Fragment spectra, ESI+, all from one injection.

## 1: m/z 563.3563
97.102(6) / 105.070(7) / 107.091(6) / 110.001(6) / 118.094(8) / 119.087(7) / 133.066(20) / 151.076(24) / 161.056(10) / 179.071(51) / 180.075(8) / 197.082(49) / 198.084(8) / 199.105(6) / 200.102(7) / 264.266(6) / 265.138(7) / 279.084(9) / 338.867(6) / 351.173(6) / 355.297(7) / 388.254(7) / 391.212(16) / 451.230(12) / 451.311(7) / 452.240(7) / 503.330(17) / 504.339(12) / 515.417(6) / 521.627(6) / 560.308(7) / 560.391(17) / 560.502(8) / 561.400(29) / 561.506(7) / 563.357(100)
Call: Fragments with one fitting formula: 105.070 C8H9+, 97.102 C7H13+. Retention 9.8 min.

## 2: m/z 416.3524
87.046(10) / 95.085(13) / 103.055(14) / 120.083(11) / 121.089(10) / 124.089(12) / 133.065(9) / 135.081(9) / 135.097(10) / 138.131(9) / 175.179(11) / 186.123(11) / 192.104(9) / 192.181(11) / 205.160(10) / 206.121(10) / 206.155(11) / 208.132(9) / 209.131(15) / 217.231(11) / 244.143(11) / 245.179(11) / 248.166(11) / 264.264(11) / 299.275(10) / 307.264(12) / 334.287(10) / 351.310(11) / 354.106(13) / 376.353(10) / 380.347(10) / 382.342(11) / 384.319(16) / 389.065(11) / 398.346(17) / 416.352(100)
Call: Tentative composition C27H46NO2+. Retention 9.4 min.

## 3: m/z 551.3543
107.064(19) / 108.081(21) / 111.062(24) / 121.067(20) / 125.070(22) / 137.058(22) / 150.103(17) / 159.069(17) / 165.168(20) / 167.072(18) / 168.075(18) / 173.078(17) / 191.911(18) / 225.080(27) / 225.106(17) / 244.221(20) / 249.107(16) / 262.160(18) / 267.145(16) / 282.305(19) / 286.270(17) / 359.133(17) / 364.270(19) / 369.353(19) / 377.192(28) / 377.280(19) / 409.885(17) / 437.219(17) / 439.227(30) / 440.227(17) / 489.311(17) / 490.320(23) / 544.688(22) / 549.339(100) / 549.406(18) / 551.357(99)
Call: Fragments with one fitting formula: 108.081 C7H10N+. Retention 9.7 min.

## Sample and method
Organism or sample type: Pseudomonas aeruginosa
MS platform: maXis
Sample metadata: strain: PACF08; treatment: bicarbonate
Data set: Bicarbonate and Pseudomonas 3D
